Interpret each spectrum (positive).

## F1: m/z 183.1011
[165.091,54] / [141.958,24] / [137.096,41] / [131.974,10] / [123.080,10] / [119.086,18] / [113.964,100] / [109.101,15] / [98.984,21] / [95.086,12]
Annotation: Main product ions: 165.091 C10H13O2+, 137.096 C9H13O+, 123.080 C8H11O+, 119.086 C9H11+, 109.101 C8H13+, 95.086 C7H11+. Ion C10H15O3+, likely [M+H]+ of C10H14O3; structure open. Some main peaks are unassigned, so the spectrum may be mixed. RT 7.8 min.

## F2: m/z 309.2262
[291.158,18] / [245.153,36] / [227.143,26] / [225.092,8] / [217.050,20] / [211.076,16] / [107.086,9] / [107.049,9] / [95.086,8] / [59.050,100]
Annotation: The ion is C15H33O6+. This scan alone may not settle the call. RT 7.8 min.

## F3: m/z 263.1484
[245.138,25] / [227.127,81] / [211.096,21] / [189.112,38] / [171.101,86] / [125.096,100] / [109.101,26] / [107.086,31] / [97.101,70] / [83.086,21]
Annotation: Probably MG 9:1;O2, C12H22O6, as [M+H]+. RT 7.8 min.

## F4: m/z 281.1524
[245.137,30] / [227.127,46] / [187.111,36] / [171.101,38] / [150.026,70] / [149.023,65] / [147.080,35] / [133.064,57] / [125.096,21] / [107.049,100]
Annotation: Best ion formula, uncertain: C19H21O2+. The call may need more than this one scan. Some main peaks are unassigned, so the spectrum may be mixed. RT 7.8 min.

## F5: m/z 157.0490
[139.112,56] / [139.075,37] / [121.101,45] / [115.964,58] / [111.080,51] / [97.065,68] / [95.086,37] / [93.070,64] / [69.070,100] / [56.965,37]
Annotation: Best ion formula, uncertain: C7H9O4+. This scan alone may not settle the call. Some main peaks are unassigned, so the spectrum may be mixed. RT 7.8 min.

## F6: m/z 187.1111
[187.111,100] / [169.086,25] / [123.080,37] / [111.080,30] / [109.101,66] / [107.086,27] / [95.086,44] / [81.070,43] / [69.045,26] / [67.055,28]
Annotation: Best ion formula, uncertain: C13H15O+. This scan alone may not settle the call. RT 7.9 min.

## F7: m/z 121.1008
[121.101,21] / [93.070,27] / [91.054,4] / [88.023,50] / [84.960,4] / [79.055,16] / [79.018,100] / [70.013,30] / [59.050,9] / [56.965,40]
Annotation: The ion is C9H13+. This scan alone may not settle the call. Some main peaks are unassigned, so the spectrum may be mixed. RT 7.9 min.

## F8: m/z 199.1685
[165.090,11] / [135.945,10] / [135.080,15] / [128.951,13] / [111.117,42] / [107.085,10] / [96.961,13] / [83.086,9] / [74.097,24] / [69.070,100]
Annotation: Ion C12H23O2+, likely [M+H]+ of C12H22O2; structure open. RT 7.9 min.

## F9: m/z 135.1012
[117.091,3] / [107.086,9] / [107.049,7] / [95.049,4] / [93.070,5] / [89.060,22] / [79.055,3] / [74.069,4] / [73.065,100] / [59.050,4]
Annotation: Tentatively 2-(2-Ethoxyethoxy)ethanol, CCOCCOCCO or a related isomer (C6H14O3, [M+H]+). RT 7.9 min.
Ranked candidates for C6H14O3 [M+H]+: 2-(2-Ethoxyethoxy)ethanol, CCOCCOCCO: 0.47 | not listed: 0.53

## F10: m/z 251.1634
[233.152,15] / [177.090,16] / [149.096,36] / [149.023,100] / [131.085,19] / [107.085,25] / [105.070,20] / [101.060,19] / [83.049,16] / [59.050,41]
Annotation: Ion C15H23O3+, likely [M+H]+ of C15H22O3; structure open. RT 7.9 min.

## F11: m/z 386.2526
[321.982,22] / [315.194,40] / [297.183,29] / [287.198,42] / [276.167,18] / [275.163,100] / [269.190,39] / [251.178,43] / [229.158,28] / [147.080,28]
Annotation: Ion C20H36NO6+, likely [M+NH4]+ of C20H32O6; structure open. This scan alone may not settle the call. RT 7.9 min.

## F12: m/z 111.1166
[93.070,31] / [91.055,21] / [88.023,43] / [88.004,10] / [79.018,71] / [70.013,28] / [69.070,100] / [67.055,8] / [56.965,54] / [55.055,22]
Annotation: The ion is C8H15+. This scan alone may not settle the call. Some main peaks are unassigned, so the spectrum may be mixed. RT 7.9 min.

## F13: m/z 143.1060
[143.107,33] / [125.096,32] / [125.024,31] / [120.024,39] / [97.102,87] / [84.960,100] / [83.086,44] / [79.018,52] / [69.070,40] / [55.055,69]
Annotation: Assigned ions: 125.096 C8H13O+, 97.102 C7H13+, 83.086 C6H11+, 69.070 C5H9+, 55.055 C4H7+. Ion C8H15O2+, likely [M+H]+ of C8H14O2; structure open. RT 7.9 min.

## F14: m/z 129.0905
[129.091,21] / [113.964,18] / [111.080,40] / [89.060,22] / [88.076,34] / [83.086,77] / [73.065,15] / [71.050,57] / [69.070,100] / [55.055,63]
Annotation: Neutral losses: H2O to 111.080, CH2O2 to 83.086, C2H4O2 to 69.070. By mass alone: 83.086 C6H11+, 69.070 C5H9+, 55.055 C4H7+. RT 7.9 min.

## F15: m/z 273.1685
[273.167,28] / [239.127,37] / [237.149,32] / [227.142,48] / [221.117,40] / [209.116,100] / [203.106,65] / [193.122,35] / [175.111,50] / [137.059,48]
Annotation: Ion C14H25O5+, likely [M+H]+ of C14H24O5; structure open. RT 7.9 min.

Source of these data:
Organisms in the study include: Bacteria, Fungi
MS platform: Q Exactive Plus
Preparation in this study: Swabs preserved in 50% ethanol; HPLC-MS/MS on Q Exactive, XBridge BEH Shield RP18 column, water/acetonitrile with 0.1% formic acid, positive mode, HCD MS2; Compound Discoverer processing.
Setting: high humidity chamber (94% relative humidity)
Material: building material coupon swab
Data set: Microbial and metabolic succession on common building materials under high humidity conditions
